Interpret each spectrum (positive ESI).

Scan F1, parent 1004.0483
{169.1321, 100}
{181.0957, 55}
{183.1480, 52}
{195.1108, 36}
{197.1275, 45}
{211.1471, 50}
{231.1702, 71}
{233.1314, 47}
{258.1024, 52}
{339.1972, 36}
No confident formula. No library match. Elutes at 321 s.

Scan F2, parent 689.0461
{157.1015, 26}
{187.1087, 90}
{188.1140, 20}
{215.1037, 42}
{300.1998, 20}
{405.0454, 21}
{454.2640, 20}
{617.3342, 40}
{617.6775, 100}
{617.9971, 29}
Small ions: 157.1015 C12H13+. No confident formula. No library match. Elutes at 332 s.

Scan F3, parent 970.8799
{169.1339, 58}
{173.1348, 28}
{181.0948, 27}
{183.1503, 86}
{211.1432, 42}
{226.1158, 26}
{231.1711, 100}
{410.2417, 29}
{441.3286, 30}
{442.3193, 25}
Ion formula probably C62H116NO6+. Some main peaks are unassigned, so the spectrum may be mixed. Elutes at 353 s.

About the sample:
Extract: acetonitrile
Method: Bruker compact qTOF, 90% methanol
Medium: 10% cheese curd agar
Run type: medium control
Dataset: 20200311 Pseudomonas psychrophila sp JB418 MS2
